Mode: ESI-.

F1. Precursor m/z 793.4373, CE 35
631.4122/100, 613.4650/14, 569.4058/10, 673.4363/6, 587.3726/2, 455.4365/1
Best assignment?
Composition C42H65O14-; not identified further. A better scan would help confirm this. RT = 3710 s

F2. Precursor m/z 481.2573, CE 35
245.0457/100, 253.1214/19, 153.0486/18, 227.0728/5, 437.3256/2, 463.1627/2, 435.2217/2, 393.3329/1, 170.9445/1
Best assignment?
Best ion formula, uncertain: C22H42O9P-. RT = 3745 s

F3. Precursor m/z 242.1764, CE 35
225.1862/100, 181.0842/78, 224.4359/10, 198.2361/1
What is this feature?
Composition C13H24NO3-; not identified further. A better scan would help confirm this. Much of the strong signal is not assigned to this ion. RT = 3770 s

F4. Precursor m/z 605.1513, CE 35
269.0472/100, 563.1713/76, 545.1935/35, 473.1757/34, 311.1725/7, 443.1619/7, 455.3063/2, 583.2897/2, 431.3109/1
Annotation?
Best ion formula, uncertain: C28H29O15-. A better scan would help confirm this. Much of the strong signal is not assigned to this ion. RT = 3660 s

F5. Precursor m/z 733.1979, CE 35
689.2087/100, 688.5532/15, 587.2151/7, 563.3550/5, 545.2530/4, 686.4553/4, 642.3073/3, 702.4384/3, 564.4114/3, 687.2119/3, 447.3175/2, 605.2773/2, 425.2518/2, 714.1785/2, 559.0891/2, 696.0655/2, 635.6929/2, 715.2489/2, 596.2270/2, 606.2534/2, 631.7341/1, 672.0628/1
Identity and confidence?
Best ion formula, uncertain: C34H37O18-. Estimated probability 0.54. RT = 3526 s.
Peak formulas, by exact mass: 689.2087: C33H37O16- (CO2 lost) | 587.2151: C30H35O12-

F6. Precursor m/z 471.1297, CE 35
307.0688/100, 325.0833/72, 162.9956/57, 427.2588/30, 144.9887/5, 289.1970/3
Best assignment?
Ranked ion formulas (unconfirmed): C16H29N2O10P2- (score 0.77, explains 80%). If right, neutral C16H30N2O10P2, [M-H]-. Under C16H29N2O10P2-: fragments: 307.0688 C10H16N2O7P-, 144.9887 C3HN2O5-. RT = 3517 s

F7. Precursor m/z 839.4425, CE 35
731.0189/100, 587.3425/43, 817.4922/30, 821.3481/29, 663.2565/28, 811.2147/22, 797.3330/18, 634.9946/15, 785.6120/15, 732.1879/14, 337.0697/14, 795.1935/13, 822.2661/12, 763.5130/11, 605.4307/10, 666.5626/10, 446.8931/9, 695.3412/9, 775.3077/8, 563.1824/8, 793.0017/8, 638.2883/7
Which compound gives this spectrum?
Best ion formula, uncertain: C43H67O16-. A better scan would help confirm this. Much of the strong signal is not assigned to this ion. RT = 3712 s

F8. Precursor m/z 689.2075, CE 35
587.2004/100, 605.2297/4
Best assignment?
Best ion formula, uncertain: C33H37O16-. A better scan would help confirm this. RT = 3518 s

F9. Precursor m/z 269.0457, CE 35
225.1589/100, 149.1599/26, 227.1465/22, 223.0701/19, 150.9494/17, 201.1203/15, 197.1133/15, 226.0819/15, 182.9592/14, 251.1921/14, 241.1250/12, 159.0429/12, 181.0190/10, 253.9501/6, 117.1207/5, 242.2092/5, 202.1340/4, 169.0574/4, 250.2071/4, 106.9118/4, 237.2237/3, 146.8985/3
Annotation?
Best ion formula, uncertain: C15H9O5-. A better scan would help confirm this. Much of the strong signal is not assigned to this ion. RT = 3754 s

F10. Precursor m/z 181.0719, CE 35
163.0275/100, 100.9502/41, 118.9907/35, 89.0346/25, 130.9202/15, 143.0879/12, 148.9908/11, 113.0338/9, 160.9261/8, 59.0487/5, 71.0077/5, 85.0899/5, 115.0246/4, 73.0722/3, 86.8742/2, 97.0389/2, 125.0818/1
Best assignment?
Best ion formula, uncertain: C6H13O6-. A better scan would help confirm this. Much of the strong signal is not assigned to this ion. RT = 3702 s

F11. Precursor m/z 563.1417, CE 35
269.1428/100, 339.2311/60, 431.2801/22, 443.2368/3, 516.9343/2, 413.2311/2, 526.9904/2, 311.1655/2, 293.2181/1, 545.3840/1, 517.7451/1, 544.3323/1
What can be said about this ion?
Best ion formula, uncertain: C26H27O14-. A better scan would help confirm this. Much of the strong signal is not assigned to this ion. RT = 3753 s

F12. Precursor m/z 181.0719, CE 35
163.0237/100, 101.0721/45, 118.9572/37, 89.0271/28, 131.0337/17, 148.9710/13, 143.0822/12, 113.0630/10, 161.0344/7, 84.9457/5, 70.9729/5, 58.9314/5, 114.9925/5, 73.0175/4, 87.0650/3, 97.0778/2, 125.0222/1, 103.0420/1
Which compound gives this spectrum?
Best ion formula, uncertain: C6H13O6-. A better scan would help confirm this. Much of the strong signal is not assigned to this ion. RT = 3735 s

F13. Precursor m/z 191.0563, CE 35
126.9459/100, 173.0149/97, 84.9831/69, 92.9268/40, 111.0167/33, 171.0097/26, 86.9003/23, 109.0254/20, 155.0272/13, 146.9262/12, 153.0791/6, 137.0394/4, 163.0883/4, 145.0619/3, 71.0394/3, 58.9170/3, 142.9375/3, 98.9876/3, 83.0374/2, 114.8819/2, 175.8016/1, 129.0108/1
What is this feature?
Best ion formula, uncertain: C7H11O6-. A better scan would help confirm this. Much of the strong signal is not assigned to this ion. RT = 3753 s

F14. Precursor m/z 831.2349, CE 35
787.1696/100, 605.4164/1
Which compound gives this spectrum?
Best ion formula, uncertain: C39H43O20-. Estimated probability 0.72. RT = 3452 s.
Peak formulas, by exact mass: 787.1696: C36H35O20- (C3H8 lost)

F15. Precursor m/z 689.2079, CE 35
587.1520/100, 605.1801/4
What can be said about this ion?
Best ion formula, uncertain: C33H37O16-. A better scan would help confirm this. RT = 3523 s

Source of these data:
Listed for the study as a whole: Petroselinum crispum, blank sample
Acquired on: LTQ-FT (Thermo Fisher Scientific)
Run details: organism: Petroselinum crispum; cultivar: Paramount; tissue: shoot
Study: LC-MS analysis of parsley
Repository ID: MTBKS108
